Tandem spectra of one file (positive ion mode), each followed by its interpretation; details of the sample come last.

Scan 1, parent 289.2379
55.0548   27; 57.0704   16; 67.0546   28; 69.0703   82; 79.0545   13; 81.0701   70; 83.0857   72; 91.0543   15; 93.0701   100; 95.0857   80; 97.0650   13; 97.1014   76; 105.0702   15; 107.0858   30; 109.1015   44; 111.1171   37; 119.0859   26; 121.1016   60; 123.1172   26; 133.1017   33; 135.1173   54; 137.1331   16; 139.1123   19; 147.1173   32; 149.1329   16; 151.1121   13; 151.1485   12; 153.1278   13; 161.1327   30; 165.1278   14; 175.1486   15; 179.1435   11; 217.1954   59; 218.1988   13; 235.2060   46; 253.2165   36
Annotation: C16H33O4+; most likely C16H32O4 as [M+H]+. No structure assigned. Class: Fatty Acyls. Estimated probability 1.00. Elutes at 232 s.
Ranked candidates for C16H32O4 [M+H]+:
- 10,16-dihydroxyhexadecanoic acid, O=C(O)CCCCCCCCC(O)CCCCCCO: 0.13
- 9,16-dihydroxy-palmitic acid, O=C(O)CCCCCCCC(O)CCCCCCCO: 0.05
- 11,16-dihydroxyhexadecanoic acid, O=C(O)CCCCCCCCCC(O)CCCCCO: 0.03
- none of these: 0.79
Annotated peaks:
- 55.0548: C4H7+
- 57.0704: C4H9+
- 67.0546: C5H7+
- 69.0703: C5H9+
- 79.0545: C6H7+
- 81.0701: C6H9+
- 83.0857: C6H11+
- 91.0543: C7H7+
- 93.0701: C7H9+
- 95.0857: C7H11+
- 97.0650: C6H9O+
- 97.1014: C7H13+
- 105.0702: C8H9+
- 107.0858: C8H11+
- 109.1015: C8H13+
- 111.1171: C8H15+
- 119.0859: C9H11+
- 121.1016: C9H13+
- 123.1172: C9H15+
- 133.1017: C10H13+
- 135.1173: C10H15+
- 137.1331: C10H17+
- 139.1123: C9H15O+
- 147.1173: C11H15+
- 149.1329: C11H17+
- 151.1121: C10H15O+
- 151.1485: C11H19+
- 153.1278: C10H17O+
- 175.1486: C13H19+
- 217.1954: C16H25+ (loss of H8O4)
- 235.2060: C16H27O+ (loss of 3 H2O)
- 253.2165: C16H29O2+ (loss of 2 H2O)

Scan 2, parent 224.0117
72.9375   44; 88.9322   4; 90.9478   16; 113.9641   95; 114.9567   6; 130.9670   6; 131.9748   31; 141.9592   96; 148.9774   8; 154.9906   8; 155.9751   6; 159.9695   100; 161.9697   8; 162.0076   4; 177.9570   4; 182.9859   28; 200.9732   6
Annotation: Likely inorganic or metal-containing ion. Estimated probability 0.80. Elutes at 234 s.

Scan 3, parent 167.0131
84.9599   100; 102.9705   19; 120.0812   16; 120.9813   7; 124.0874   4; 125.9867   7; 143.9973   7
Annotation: Probably not a sample metabolite as such: calcium adduct ion, CaC5H7N2O2+. Estimated probability 0.86. Elutes at 236 s.

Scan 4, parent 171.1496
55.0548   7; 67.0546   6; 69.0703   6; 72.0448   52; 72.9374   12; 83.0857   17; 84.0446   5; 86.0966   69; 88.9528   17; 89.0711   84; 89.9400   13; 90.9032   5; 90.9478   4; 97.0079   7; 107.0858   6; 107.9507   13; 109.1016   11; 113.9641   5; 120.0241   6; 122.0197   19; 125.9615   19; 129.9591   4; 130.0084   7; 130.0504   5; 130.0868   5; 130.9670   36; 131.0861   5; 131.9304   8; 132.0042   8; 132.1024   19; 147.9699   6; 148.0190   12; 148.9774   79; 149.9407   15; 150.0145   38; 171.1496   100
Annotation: Tentative composition C9H19N2O+. This scan alone may not settle the call. Elutes at 236 s.

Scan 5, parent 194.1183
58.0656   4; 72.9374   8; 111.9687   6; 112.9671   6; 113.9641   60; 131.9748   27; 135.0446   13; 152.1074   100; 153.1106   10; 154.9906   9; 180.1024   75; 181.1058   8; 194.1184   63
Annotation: Tentatively fusaric acid methyl ester, CCCCc1ccc(C(=O)OC)nc1 (C11H15NO2, [M+H]+). This scan alone may not settle the call. Estimated probability 0.50. Elutes at 239 s.
Ranked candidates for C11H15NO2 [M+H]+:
- fusaric acid methyl ester, CCCCc1ccc(C(=O)OC)nc1: 0.50
- none of these: 0.50
Annotated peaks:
- 58.0656: C3H8N+
- 135.0446: C8H7O2+ (loss of C3H9N)
- 152.1074: C9H14NO+ (loss of C2H2O)
- 180.1024: C10H14NO2+ (loss of CH2)
- 194.1184: C11H16NO2+ (precursor)

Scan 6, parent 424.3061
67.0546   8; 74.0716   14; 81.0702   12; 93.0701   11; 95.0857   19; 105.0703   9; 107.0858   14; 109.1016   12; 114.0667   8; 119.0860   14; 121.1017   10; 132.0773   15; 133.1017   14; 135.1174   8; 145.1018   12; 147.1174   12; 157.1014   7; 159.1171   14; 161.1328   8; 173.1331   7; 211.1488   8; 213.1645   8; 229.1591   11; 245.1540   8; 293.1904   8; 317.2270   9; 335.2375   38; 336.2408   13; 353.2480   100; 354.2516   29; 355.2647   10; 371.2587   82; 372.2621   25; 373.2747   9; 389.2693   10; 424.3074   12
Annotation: Likely 3-Dehydrocholic acid, CC(CCC(=O)O)C1CCC2C3C(O)CC4CC(=O)CCC4(C)C3CC(O)C12C or a close isomer (C24H38O5, [M+NH4]+). Estimated probability 0.83. Elutes at 239 s.
Ranked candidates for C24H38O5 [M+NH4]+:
- 3-Dehydrocholic acid, CC(CCC(=O)O)C1CCC2C3C(O)CC4CC(=O)CCC4(C)C3CC(O)C12C: 0.37
- none of these: 0.63
Annotated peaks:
- 67.0546: C5H7+
- 81.0702: C6H9+
- 93.0701: C7H9+
- 95.0857: C7H11+
- 105.0703: C8H9+
- 107.0858: C8H11+
- 109.1016: C8H13+
- 119.0860: C9H11+
- 121.1017: C9H13+
- 133.1017: C10H13+
- 135.1174: C10H15+
- 145.1018: C11H13+
- 147.1174: C11H15+
- 157.1014: C12H13+
- 159.1171: C12H15+
- 161.1328: C12H17+
- 173.1331: C13H17+
- 211.1488: C16H19+
- 213.1645: C16H21+
- 229.1591: C16H21O+
- 293.1904: C21H25O+
- 335.2375: C24H31O+ (loss of H11NO4)
- 353.2480: C24H33O2+ (loss of H9NO3)
- 371.2587: C24H35O3+ (loss of 2 H2O + NH3)
- 389.2693: C24H37O4+ (loss of H2O + NH3)
- 424.3074: C24H42NO5+ (precursor)

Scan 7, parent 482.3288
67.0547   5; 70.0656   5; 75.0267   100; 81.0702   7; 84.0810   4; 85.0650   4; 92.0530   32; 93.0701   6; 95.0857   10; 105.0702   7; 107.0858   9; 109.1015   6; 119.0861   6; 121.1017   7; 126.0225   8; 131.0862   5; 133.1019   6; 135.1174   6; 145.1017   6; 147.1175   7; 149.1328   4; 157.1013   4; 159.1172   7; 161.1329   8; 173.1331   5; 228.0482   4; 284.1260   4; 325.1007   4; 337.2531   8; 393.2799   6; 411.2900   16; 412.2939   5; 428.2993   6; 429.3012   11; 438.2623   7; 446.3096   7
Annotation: Tentatively CSCCNC(=O)CCC(C)C1CCC2C3C(O)C(O)C4CC(O)CCC4(C)C3CCC12C (C27H47NO4S, [M+H]+). Estimated probability 0.53. Elutes at 240 s.
Ranked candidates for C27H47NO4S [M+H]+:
- CSCCNC(=O)CCC(C)C1CCC2C3C(O)C(O)C4CC(O)CCC4(C)C3CCC12C: 0.53
- CSCCNC(=O)CCC(C)C1CCC2C3C(O)CC4CC(O)CCC4(C)C3CC(O)C12C: 0.17
- none of these: 0.30
Annotated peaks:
- 67.0547: C5H7+
- 70.0656: C4H8N+
- 75.0267: C3H7S+
- 81.0702: C6H9+
- 84.0810: C5H10N+
- 85.0650: C5H9O+
- 92.0530: C3H10NS+
- 93.0701: C7H9+
- 95.0857: C7H11+
- 105.0702: C8H9+
- 107.0858: C8H11+
- 109.1015: C8H13+
- 119.0861: C9H11+
- 121.1017: C9H13+
- 126.0225: C2H8NO3S+
- 131.0862: C10H11+
- 133.1019: C10H13+
- 135.1174: C10H15+
- 145.1017: C11H13+
- 147.1175: C11H15+
- 149.1328: C11H17+
- 157.1013: C12H13+
- 159.1172: C12H15+
- 161.1329: C12H17+
- 173.1331: C13H17+
- 337.2531: C24H33O+
- 428.2993: C27H42NOS+ (loss of 3 H2O)
- 446.3096: C27H44NO2S+ (loss of 2 H2O)

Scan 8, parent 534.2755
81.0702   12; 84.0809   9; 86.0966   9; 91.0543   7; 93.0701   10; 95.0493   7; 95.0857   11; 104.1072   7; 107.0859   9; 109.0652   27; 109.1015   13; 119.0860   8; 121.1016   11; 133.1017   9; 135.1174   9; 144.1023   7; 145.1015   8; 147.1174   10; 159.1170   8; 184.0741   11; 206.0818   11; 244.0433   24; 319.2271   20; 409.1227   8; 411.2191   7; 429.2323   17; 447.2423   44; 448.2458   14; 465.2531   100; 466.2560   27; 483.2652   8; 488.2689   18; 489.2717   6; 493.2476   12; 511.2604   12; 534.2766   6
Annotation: Small ions: 159.1170 C12H15+, 147.1174 C11H15+, 145.1015 C11H13+, 144.1023 C7H14NO2+, 135.1174 C10H15+, 133.1017 C10H13+, 121.1016 C9H13+, 119.0860 C9H11+, 109.1015 C8H13+, 109.0652 C7H9O+, 107.0859 C8H11+, 104.1072 C5H14NO+, 95.0857 C7H11+, 95.0493 C6H7O+, 93.0701 C7H9+, 91.0543 C7H7+, 86.0966 C5H12N+, 84.0809 C5H10N+, 81.0702 C6H9+. No formula scored well. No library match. Elutes at 241 s.

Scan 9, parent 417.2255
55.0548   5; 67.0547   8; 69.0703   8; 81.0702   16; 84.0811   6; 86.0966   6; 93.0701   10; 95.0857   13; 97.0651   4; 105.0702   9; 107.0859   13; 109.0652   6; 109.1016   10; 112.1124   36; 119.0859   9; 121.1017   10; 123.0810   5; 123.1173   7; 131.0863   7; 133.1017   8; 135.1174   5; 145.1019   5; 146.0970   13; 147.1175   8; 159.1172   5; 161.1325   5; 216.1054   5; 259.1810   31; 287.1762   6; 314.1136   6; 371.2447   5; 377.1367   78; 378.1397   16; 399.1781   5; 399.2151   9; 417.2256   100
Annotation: Tentative composition C22H34NaO6+. This scan alone may not settle the call. Some main peaks are unassigned, so the spectrum may be mixed. Elutes at 243 s.

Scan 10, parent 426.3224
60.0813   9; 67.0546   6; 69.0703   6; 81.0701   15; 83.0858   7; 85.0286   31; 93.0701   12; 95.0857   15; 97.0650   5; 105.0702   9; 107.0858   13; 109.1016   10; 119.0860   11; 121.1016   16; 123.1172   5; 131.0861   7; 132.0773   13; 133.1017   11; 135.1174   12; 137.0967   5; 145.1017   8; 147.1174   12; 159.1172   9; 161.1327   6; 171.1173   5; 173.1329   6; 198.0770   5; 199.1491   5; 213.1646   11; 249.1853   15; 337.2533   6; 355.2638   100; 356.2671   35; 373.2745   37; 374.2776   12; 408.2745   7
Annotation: Likely cholic acid, CC(CCC(=O)O)C1CCC2C3C(O)CC4CC(O)CCC4(C)C3CC(O)C12C or a close isomer (C24H40O5, [M+NH4]+). Estimated probability 0.78. Elutes at 243 s.
Ranked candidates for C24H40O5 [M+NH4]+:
- CC(CCC(=O)O)C1CCC2C3CCC4CC(O)(O)CCC4(C)C3CC(O)C12C: 0.07
- cholic acid, CC(CCC(=O)O)C1CCC2C3C(O)CC4CC(O)CCC4(C)C3CC(O)C12C: 0.06
- CC(CCC(=O)O)C1CCC2C3CCC4(O)CC(O)CCC4(C)C3CC(O)C12C: 0.05
- 6a,12a-Dihydroxylithocholic acid, CC(CCC(=O)O)C1CCC2C3CC(O)C4CC(O)CCC4(C)C3CC(O)C12C: 0.05
- CC(CCC(=O)O)C1CCC2C3C(O)CC4CC(O)CCC4(C)C3C(O)CC12C: 0.05
- none of these: 0.72
Annotated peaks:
- 67.0546: C5H7+
- 69.0703: C5H9+
- 81.0701: C6H9+
- 83.0858: C6H11+
- 85.0286: C4H5O2+
- 93.0701: C7H9+
- 95.0857: C7H11+
- 97.0650: C6H9O+
- 105.0702: C8H9+
- 107.0858: C8H11+
- 109.1016: C8H13+
- 119.0860: C9H11+
- 121.1016: C9H13+
- 123.1172: C9H15+
- 131.0861: C10H11+
- 133.1017: C10H13+
- 135.1174: C10H15+
- 137.0967: C9H13O+
- 145.1017: C11H13+
- 147.1174: C11H15+
- 159.1172: C12H15+
- 161.1327: C12H17+
- 171.1173: C13H15+
- 173.1329: C13H17+
- 198.0770: C9H12NO4+
- 199.1491: C15H19+
- 213.1646: C16H21+
- 249.1853: C16H25O2+
- 337.2533: C24H33O+ (loss of H11NO4)
- 355.2638: C24H35O2+ (loss of H9NO3)
- 373.2745: C24H37O3+ (loss of 2 H2O + NH3)

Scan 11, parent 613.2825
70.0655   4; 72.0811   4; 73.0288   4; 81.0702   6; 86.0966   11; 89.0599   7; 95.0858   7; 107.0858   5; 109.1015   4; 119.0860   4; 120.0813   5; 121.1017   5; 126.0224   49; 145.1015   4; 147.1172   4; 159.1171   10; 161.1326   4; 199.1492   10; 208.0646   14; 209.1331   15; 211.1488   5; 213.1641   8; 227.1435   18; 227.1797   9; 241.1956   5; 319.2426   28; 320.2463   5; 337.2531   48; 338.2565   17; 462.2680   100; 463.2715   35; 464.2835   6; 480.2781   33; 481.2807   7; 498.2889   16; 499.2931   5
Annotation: Composition C26H49N2O10S2+; not identified further. Estimated probability 0.99. Elutes at 244 s.
Annotated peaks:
- 70.0655: C4H8N+
- 72.0811: C4H10N+
- 73.0288: C3H5O2+
- 81.0702: C6H9+
- 86.0966: C5H12N+
- 89.0599: C4H9O2+
- 95.0858: C7H11+
- 107.0858: C8H11+
- 109.1015: C8H13+
- 119.0860: C9H11+
- 120.0813: C8H10N+
- 121.1017: C9H13+
- 126.0224: C2H8NO3S+
- 145.1015: C11H13+
- 147.1172: C11H15+
- 159.1171: C12H15+
- 161.1326: C12H17+
- 199.1492: C15H19+
- 208.0646: C7H14NO4S+
- 211.1488: C16H19+
- 213.1641: C16H21+
- 227.1435: C16H19O+
- 227.1797: C17H23+
- 241.1956: C18H25+

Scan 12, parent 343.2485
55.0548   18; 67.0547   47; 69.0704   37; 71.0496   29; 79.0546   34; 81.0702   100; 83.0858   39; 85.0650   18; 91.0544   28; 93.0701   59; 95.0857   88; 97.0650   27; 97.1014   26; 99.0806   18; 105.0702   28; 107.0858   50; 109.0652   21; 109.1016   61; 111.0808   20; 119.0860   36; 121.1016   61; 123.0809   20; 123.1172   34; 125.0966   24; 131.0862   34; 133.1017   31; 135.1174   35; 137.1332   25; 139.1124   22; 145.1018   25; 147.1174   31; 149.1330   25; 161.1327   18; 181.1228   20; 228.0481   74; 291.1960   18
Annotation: C19H35O5+; most likely C19H34O5 as [M+H]+. No structure assigned. Estimated probability 0.83. Elutes at 244 s.
Annotated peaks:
- 55.0548: C4H7+
- 67.0547: C5H7+
- 69.0704: C5H9+
- 71.0496: C4H7O+
- 79.0546: C6H7+
- 81.0702: C6H9+
- 83.0858: C6H11+
- 85.0650: C5H9O+
- 91.0544: C7H7+
- 93.0701: C7H9+
- 95.0857: C7H11+
- 97.0650: C6H9O+
- 97.1014: C7H13+
- 99.0806: C6H11O+
- 105.0702: C8H9+
- 107.0858: C8H11+
- 109.0652: C7H9O+
- 109.1016: C8H13+
- 111.0808: C7H11O+
- 119.0860: C9H11+
- 121.1016: C9H13+
- 123.0809: C8H11O+
- 123.1172: C9H15+
- 125.0966: C8H13O+
- 131.0862: C10H11+
- 133.1017: C10H13+
- 135.1174: C10H15+
- 137.1332: C10H17+
- 139.1124: C9H15O+
- 145.1018: C11H13+
- 147.1174: C11H15+
- 149.1330: C11H17+
- 161.1327: C12H17+
- 181.1228: C11H17O2+
- 291.1960: C18H27O3+ (loss of CH8O2)

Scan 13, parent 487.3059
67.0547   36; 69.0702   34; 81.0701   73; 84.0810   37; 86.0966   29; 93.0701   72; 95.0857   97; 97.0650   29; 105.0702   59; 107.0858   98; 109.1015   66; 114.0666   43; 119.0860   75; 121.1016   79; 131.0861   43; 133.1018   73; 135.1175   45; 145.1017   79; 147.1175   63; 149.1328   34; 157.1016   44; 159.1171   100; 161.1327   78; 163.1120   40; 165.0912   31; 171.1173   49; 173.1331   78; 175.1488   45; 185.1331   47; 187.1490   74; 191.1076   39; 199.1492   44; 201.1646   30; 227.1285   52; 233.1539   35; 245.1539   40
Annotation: Small ions: 173.1331 C13H17+, 171.1173 C13H15+, 163.1120 C11H15O+, 161.1327 C12H17+, 159.1171 C12H15+, 157.1016 C12H13+, 149.1328 C11H17+, 147.1175 C11H15+, 145.1017 C11H13+, 135.1175 C10H15+, 133.1018 C10H13+, 131.0861 C10H11+, 121.1016 C9H13+, 119.0860 C9H11+, 114.0666 C4H8N3O+, 109.1015 C8H13+, 107.0858 C8H11+, 105.0702 C8H9+, 97.0650 C6H9O+, 95.0857 C7H11+, 93.0701 C7H9+, 86.0966 C5H12N+, 84.0810 C5H10N+, 81.0701 C6H9+, 69.0702 C5H9+, 67.0547 C5H7+. Often a marker: 86.0966 (leucine or isoleucine immonium), 84.0810 (lysine or pipecolate immonium); isomers are possible. No formula scored well. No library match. Elutes at 245 s.

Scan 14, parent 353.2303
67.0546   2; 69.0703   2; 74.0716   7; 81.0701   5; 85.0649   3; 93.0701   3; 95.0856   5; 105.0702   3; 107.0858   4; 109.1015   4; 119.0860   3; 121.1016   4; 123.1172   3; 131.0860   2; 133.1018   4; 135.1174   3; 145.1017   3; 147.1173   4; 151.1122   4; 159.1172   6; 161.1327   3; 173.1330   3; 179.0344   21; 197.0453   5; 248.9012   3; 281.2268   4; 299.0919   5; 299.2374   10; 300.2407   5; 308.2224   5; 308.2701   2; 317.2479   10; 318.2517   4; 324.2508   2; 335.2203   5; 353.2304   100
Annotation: Tentative composition C18H34NaO5+. Elutes at 246 s.

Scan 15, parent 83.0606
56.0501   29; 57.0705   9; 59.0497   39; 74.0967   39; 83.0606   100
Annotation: Composition C4H7N2+; not identified further. Elutes at 247 s.

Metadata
Organism or sample type: Mus musculus
Instrument: Q Exactive
Preparation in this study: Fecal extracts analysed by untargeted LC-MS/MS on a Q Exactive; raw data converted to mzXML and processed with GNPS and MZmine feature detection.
Material: feces
Title: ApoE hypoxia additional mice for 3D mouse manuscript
